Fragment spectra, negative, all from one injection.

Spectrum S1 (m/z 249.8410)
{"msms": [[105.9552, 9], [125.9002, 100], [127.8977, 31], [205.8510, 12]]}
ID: Likely inorganic or metal-containing ion. Eluted at 7.2 min. CE 77.

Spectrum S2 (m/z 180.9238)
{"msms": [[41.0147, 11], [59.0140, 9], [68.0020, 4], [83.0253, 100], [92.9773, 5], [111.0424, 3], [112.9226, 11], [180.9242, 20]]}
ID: No formula scored well. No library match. Eluted at 7.2 min. CE 77.

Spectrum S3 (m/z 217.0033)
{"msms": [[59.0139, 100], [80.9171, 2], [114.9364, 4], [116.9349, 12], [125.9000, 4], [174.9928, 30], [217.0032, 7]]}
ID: Neutral losses: C2H2O to 174.9928. Formula candidates: C5H5N4O4S- (60% of fragment height); C4H11O6P2- (60% of fragment height). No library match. Eluted at 7.2 min. CE 77.

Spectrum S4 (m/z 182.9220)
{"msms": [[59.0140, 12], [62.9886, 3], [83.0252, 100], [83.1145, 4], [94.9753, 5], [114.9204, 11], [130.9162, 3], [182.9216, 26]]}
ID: No formula scored well. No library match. Eluted at 7.2 min. CE 77.

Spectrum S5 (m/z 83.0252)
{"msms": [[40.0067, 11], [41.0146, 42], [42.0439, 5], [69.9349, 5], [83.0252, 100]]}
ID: Tentative composition C3H3N2O-. Eluted at 7.2 min. CE 77.
Candidates for C3H4N2O [M-H]-, with the chance of each: 1,3-Dihydroimidazol-2-one, O=c1[nH]cc[nH]1 14%; none of these 86%

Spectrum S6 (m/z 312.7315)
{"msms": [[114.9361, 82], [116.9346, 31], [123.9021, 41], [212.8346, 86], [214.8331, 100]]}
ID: Likely inorganic or metal-containing ion. Eluted at 7.2 min. CE 77.

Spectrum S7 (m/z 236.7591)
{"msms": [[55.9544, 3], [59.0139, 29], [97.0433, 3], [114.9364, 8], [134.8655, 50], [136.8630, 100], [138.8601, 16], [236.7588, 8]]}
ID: Likely inorganic or metal-containing ion. Eluted at 7.2 min. CE 77.

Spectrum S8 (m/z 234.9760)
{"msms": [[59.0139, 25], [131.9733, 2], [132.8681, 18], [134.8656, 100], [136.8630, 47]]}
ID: Likely inorganic or metal-containing ion. The spectrum may be mixed. Eluted at 7.2 min. CE 77.

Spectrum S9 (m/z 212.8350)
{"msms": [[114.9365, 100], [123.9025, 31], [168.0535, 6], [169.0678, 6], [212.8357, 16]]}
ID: Likely inorganic or metal-containing ion. Eluted at 7.2 min. CE 77.

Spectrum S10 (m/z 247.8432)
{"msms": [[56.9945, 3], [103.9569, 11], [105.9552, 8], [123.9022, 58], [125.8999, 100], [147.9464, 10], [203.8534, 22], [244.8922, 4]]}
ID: Likely inorganic or metal-containing ion. Eluted at 7.2 min. CE 77.

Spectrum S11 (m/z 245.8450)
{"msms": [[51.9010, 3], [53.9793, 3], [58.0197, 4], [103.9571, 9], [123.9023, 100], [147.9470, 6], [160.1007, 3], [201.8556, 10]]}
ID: Likely inorganic or metal-containing ion. Eluted at 7.2 min. CE 77.

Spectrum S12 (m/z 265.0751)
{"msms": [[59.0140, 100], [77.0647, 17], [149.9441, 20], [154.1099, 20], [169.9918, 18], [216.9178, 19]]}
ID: C10H17O6S-; most likely C10H18O6S as [M-H]-. No structure assigned. A better scan would help confirm this. Eluted at 7.2 min. CE 77.
Peak assignments: 59.0140 = C2H3O2-

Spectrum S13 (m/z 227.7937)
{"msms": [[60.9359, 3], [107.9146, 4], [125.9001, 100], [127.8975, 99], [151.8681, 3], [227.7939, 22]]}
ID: Likely inorganic or metal-containing ion. Eluted at 7.3 min. CE 77.

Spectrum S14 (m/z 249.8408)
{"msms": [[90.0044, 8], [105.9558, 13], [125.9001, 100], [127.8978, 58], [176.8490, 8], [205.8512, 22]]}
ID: Likely inorganic or metal-containing ion. Eluted at 7.3 min. CE 77.

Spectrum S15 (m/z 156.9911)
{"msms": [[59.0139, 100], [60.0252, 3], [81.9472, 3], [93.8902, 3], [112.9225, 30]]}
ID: Neutral losses: H3PO4 to 59.0139. No formula scored well. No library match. Eluted at 7.3 min. CE 77.

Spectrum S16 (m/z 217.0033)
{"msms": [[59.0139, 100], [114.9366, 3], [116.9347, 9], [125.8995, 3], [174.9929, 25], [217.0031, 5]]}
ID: Neutral losses: C2H2O to 174.9929. Formula candidates: C5H5N4O4S- (66% of fragment height); C4H11O6P2- (66% of fragment height). If right, neutral C5H6N4O4S, [M-H]-. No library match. Eluted at 7.3 min. CE 77.

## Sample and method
Acquired on: Thermo Orbitrap Exploris 240
Run type: blank
This injection: material: Bacterial cells
Data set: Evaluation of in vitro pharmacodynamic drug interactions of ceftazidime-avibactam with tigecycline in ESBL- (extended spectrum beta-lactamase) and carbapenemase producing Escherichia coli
